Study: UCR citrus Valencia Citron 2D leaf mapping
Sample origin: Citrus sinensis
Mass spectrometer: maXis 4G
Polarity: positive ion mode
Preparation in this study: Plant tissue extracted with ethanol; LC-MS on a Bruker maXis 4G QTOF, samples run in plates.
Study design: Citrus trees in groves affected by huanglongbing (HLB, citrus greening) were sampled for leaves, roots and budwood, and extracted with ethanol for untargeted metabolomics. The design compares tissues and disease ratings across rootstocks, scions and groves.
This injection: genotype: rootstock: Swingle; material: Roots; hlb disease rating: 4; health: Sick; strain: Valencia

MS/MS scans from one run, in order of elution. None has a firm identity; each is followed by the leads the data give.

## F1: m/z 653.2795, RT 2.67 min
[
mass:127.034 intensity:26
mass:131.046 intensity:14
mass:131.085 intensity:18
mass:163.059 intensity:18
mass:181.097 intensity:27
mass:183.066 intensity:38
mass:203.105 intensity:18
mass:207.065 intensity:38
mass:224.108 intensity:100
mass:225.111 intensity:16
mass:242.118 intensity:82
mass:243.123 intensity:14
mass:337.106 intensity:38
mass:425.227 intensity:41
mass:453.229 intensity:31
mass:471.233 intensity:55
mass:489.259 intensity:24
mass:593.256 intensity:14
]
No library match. No confident formula. Losses from the precursor: C2H4O2 to 593.256. By mass alone: 131.085 C10H11+.

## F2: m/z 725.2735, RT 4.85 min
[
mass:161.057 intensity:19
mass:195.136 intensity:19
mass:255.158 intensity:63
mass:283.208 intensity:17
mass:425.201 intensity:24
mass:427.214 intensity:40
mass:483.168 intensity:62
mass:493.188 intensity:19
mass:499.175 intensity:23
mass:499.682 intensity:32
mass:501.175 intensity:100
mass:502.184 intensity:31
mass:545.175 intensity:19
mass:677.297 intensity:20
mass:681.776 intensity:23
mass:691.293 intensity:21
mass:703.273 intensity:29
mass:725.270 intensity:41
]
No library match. Candidate ion formulas, none certain: C36H46NaO14+, score 0.09.

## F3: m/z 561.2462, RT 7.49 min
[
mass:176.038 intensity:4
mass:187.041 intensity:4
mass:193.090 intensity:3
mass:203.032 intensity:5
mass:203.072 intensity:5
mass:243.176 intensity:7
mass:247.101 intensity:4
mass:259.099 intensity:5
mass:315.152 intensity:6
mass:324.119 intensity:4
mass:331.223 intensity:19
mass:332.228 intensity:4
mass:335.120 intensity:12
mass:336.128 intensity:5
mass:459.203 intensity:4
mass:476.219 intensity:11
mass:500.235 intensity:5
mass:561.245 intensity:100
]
Best ion formula, uncertain: C31H38NaO8+. Another ion of the same compound would help confirm this.

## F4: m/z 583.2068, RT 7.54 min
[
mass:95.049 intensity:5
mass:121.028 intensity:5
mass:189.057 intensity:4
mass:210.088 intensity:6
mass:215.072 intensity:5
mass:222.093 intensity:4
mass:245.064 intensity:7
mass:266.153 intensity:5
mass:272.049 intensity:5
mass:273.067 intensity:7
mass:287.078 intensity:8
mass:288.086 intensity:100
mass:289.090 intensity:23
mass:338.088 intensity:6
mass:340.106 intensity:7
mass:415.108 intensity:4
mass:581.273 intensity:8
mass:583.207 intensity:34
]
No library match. Candidate ion formulas, none certain: C33H31N2O8+, score 0.18.

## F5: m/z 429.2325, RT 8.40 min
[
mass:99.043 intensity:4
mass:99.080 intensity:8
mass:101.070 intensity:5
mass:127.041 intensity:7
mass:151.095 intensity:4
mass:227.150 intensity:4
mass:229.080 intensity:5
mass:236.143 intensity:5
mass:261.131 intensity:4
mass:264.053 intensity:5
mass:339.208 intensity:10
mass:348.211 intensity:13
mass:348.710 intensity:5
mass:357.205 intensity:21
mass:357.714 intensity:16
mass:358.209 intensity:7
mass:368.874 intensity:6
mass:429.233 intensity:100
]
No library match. No confident formula. By mass alone: 101.070 C4H9N2O+.

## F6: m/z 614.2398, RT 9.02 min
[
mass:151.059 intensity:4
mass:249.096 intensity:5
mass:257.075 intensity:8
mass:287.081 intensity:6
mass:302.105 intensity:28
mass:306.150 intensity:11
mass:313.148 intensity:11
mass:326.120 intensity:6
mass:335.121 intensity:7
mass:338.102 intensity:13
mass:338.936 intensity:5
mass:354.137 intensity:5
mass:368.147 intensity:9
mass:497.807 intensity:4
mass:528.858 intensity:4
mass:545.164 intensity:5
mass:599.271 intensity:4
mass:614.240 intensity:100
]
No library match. Candidate ion formulas, none certain: C35H36NO9+, score 0.09.

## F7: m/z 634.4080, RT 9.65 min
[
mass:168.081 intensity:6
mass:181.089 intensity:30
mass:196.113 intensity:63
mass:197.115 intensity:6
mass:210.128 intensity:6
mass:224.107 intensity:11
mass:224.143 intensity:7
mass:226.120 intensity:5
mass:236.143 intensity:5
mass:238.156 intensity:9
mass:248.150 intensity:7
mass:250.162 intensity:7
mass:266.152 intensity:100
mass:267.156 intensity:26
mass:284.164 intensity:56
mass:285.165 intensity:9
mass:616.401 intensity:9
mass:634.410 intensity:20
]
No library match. Candidate ion formulas, none certain: C34H56N3O8+, score 0.15.

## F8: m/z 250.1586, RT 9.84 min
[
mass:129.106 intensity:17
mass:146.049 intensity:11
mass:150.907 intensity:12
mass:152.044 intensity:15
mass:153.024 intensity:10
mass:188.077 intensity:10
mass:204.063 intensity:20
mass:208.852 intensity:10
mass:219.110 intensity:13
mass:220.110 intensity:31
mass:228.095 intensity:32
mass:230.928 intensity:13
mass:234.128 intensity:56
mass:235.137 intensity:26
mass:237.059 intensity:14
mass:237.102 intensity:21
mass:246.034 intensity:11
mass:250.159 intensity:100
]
Best ion formula, uncertain: C18H20N+. Some main peaks are unassigned, so the spectrum may be mixed.

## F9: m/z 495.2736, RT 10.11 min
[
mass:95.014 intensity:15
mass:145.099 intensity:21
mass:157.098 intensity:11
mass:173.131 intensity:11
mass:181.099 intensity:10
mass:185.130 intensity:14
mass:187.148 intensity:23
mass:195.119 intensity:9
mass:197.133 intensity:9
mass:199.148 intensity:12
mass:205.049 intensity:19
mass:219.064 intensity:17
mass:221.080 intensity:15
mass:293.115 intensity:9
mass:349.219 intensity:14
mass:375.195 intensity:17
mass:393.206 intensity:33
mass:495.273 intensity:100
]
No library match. No confident formula. By mass alone: 95.014 C5H3O2+.

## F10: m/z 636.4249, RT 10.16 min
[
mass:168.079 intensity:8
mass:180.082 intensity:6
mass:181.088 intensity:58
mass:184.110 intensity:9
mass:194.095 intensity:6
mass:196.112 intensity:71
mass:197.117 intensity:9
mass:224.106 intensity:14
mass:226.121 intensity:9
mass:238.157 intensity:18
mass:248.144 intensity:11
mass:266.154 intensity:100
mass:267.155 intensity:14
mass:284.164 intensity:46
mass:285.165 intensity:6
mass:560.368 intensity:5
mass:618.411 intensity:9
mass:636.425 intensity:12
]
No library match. Candidate ion formulas, none certain: C39H58NO6+, score 0.62. Assuming C39H58NO6+: assigned ions: 284.164 C18H22NO2+, 266.154 C18H20NO+, 196.112 C14H14N+.

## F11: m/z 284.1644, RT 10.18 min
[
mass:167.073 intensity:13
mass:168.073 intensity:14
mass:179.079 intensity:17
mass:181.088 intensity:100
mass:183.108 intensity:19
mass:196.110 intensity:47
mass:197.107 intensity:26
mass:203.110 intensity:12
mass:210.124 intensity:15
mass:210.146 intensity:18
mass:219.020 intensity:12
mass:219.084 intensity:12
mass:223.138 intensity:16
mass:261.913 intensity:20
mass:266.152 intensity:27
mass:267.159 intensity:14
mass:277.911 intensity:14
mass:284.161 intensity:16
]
Ion C18H22NO2+, likely [M+H]+ of C18H21NO2; structure open. Some main peaks are unassigned, so the spectrum may be mixed.

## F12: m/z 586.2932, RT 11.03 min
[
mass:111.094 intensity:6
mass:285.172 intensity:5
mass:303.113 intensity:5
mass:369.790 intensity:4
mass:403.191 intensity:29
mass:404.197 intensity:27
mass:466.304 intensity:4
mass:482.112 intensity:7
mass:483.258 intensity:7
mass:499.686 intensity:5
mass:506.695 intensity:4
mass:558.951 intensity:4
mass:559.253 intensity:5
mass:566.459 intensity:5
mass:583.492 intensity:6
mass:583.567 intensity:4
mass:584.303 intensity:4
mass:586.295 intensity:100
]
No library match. No confident formula.

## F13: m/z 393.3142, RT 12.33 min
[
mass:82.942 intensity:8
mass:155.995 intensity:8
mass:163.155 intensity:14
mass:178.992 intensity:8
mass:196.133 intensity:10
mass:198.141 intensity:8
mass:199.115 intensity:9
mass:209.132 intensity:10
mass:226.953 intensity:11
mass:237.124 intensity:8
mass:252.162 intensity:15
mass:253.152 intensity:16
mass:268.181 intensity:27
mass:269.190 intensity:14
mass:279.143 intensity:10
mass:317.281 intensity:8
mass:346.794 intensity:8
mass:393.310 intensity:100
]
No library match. No confident formula. By mass alone: 163.155 C6H19N4O+.
